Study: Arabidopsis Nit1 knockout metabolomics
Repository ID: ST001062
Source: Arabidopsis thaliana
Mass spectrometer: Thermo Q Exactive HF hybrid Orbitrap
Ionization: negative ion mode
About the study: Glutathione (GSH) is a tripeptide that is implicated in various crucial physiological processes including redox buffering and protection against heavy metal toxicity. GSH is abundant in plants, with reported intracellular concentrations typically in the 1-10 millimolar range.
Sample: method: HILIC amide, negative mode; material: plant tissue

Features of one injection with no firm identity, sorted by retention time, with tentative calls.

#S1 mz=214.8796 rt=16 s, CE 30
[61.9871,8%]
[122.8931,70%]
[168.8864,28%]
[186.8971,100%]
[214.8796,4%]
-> Reads as inorganic or metal-containing ion. Confidence 0.80.

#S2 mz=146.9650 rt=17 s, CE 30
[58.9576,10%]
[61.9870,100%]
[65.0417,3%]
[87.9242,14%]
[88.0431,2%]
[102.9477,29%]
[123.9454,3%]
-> Reads as inorganic or metal-containing ion. A better scan would help confirm this. Confidence 0.76. The spectrum may be mixed.

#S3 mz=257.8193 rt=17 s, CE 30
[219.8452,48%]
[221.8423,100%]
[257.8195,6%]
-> Reads as inorganic or metal-containing ion. A better scan would help confirm this. Confidence 0.78.

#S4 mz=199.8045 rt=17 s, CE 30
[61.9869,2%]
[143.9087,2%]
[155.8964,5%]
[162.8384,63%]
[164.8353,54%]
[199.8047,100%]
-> Reads as inorganic or metal-containing ion. A better scan would help confirm this. Confidence 0.78.

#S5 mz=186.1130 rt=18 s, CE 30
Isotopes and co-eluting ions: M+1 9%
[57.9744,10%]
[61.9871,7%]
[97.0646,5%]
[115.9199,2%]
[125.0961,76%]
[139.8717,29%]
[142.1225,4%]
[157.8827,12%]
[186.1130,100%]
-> Main product ions: 142.1225 C8H16NO-, 125.0961 C8H13O-, 97.0646 C6H9O-. Tentatively 9-amino-9-oxononanoic acid, NC(=O)CCCCCCCC(=O)O (C9H17NO3, [M-H]-). Confidence 0.59.
Chance of each structure for C9H17NO3 [M-H]-: 9-amino-9-oxononanoic acid, NC(=O)CCCCCCCC(=O)O (59%); 3-(2-amino-2-oxoethyl)-5-methylhexanoic acid, CC(C)CC(CC(N)=O)CC(=O)O (4%); not listed (37%)

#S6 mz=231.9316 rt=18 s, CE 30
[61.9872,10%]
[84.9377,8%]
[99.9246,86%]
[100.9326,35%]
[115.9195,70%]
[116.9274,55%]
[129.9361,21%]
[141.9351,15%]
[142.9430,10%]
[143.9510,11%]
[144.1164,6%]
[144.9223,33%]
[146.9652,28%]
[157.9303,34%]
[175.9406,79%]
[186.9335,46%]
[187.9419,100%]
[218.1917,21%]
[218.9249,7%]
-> Reads as inorganic or metal-containing ion. Confidence 0.80.

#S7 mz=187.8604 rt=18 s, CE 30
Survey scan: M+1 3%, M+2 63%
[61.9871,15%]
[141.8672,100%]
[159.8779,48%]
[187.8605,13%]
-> Reads as inorganic or metal-containing ion. Confidence 0.80.

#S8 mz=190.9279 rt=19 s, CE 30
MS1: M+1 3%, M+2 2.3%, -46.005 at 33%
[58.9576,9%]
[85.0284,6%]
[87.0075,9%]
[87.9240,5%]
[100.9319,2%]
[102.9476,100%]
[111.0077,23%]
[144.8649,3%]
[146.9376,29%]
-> Reads as inorganic or metal-containing ion. Confidence 0.80.

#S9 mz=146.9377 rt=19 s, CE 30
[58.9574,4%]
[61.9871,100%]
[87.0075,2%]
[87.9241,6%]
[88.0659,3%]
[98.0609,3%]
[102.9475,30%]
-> Reads as inorganic or metal-containing ion. A better scan would help confirm this. Confidence 0.77. The spectrum may be mixed.

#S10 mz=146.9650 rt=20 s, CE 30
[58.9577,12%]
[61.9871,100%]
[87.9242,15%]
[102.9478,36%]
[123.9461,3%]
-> Reads as inorganic or metal-containing ion. Confidence 0.80.

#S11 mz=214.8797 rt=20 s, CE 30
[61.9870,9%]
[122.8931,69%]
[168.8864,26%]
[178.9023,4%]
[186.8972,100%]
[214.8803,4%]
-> Reads as inorganic or metal-containing ion. Confidence 0.80.

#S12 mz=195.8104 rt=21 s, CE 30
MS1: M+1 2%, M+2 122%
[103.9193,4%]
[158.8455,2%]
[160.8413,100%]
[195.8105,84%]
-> Reads as inorganic or metal-containing ion. A better scan would help confirm this. Confidence 0.78.

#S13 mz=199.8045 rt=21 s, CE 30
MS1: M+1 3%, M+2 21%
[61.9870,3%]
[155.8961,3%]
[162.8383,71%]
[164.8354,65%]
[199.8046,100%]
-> Reads as inorganic or metal-containing ion. A better scan would help confirm this. Confidence 0.78.

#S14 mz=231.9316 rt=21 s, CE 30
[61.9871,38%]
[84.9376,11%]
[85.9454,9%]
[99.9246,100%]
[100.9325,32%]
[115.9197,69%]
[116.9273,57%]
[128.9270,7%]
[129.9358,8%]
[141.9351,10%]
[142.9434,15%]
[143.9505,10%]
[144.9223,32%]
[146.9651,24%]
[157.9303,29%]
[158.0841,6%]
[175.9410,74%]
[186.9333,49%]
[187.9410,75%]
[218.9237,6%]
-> Reads as inorganic or metal-containing ion. Confidence 0.80.

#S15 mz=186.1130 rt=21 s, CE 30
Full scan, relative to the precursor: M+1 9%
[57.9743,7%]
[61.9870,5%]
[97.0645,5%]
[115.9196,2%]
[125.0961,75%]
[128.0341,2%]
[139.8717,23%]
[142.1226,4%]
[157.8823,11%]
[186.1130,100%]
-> Tentatively 9-amino-9-oxononanoic acid, NC(=O)CCCCCCCC(=O)O (C9H17NO3, [M-H]-). Confidence 0.59.
Chance of each structure for C9H17NO3 [M-H]-: 9-amino-9-oxononanoic acid, NC(=O)CCCCCCCC(=O)O (59%); 3-(2-amino-2-oxoethyl)-5-methylhexanoic acid, CC(C)CC(CC(N)=O)CC(=O)O (4%); not listed (37%)

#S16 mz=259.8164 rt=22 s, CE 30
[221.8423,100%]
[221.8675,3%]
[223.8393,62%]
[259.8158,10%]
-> Reads as inorganic or metal-containing ion. A better scan would help confirm this. Confidence 0.78.

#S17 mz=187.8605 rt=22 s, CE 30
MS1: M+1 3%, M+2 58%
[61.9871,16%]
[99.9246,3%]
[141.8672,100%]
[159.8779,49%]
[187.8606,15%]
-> Reads as inorganic or metal-containing ion. Confidence 0.80.

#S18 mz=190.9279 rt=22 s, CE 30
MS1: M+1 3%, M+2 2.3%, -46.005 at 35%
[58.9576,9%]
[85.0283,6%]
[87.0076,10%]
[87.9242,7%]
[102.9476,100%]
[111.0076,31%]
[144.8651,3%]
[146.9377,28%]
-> Reads as inorganic or metal-containing ion. Confidence 0.80.

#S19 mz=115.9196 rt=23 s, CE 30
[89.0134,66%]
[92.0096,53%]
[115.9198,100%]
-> Reads as inorganic or metal-containing ion. A better scan would help confirm this. Confidence 0.77.
